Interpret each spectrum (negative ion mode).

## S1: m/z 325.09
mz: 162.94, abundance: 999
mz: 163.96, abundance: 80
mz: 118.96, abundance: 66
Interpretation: Tentative composition C16H13N4O4-. This spectrum alone may not be enough to confirm it. It comes off at 19.1 min. CE 35.

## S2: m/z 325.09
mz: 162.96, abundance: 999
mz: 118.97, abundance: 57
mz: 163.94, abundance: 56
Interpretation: Tentative composition C16H13N4O4-. This spectrum alone may not be enough to confirm it. It comes off at 19.2 min. CE 35.

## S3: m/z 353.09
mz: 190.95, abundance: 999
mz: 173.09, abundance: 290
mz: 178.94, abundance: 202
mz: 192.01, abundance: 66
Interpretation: Tentative composition C16H17O9-. This spectrum alone may not be enough to confirm it. It comes off at 19.9 min. CE 35.

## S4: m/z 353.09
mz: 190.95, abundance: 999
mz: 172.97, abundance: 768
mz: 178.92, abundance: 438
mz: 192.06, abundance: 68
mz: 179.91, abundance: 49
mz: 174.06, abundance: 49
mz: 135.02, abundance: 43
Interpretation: Tentative composition C16H17O9-. This spectrum alone may not be enough to confirm it. It comes off at 20.0 min. CE 35.

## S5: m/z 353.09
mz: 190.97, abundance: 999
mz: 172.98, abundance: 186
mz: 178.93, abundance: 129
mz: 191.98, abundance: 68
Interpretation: Tentative composition C16H17O9-. This spectrum alone may not be enough to confirm it. It comes off at 18.9 min. CE 35.

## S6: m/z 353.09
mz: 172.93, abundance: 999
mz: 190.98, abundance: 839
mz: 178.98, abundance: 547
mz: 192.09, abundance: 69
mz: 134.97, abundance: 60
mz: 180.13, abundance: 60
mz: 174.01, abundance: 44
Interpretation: Tentative composition C16H17O9-. This spectrum alone may not be enough to confirm it. It comes off at 20.0 min. CE 35.

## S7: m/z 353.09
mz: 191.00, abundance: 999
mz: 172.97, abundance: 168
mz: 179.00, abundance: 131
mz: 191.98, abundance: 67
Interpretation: [M-H]- of C16H18O9; best candidate, uncertain: Chlorogenic Acid, O=C(C=Cc1ccc(O)c(O)c1)OC1CC(O)(C(=O)O)CC(O)C1O. This spectrum alone may not be enough to confirm it. It comes off at 18.9 min. CE 35.
Possible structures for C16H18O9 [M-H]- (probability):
  0.50 Chlorogenic Acid, O=C(C=Cc1ccc(O)c(O)c1)OC1CC(O)(C(=O)O)CC(O)C1O
  0.50 something else

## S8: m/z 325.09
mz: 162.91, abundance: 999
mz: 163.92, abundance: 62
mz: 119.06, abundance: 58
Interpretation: Tentative composition C16H13N4O4-. This spectrum alone may not be enough to confirm it. It comes off at 19.3 min. CE 35.

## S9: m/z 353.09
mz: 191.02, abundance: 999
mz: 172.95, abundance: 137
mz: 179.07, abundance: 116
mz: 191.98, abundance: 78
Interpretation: Tentative composition C16H17O9-. This spectrum alone may not be enough to confirm it. It comes off at 19.2 min. CE 35.
Possible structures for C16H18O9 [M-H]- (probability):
  0.42 Chlorogenic Acid, O=C(C=Cc1ccc(O)c(O)c1)OC1CC(O)(C(=O)O)CC(O)C1O
  0.58 something else

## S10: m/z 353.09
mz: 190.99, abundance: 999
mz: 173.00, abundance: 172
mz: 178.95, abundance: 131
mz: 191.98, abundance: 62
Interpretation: Tentative composition C16H17O9-. This spectrum alone may not be enough to confirm it. It comes off at 19.8 min. CE 35.

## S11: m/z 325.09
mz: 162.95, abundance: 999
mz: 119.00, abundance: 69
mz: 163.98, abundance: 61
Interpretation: Tentative composition C16H13N4O4-. This spectrum alone may not be enough to confirm it. It comes off at 19.3 min. CE 35.

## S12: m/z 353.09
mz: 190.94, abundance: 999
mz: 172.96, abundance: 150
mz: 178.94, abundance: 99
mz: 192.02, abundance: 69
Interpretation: Tentative composition C16H17O9-. This spectrum alone may not be enough to confirm it. It comes off at 19.0 min. CE 35.

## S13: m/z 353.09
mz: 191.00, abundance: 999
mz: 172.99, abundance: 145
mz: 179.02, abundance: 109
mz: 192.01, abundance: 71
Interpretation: Tentative composition C16H17O9-. This spectrum alone may not be enough to confirm it. It comes off at 19.0 min. CE 35.

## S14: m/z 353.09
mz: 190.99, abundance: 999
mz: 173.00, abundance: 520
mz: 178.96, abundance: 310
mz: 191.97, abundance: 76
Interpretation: Tentative composition C16H17O9-. This spectrum alone may not be enough to confirm it. It comes off at 19.9 min. CE 35.

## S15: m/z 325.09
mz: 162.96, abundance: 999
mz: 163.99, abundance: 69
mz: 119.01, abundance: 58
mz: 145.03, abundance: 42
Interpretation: Tentative composition C16H13N4O4-. This spectrum alone may not be enough to confirm it. It comes off at 19.4 min. CE 35.

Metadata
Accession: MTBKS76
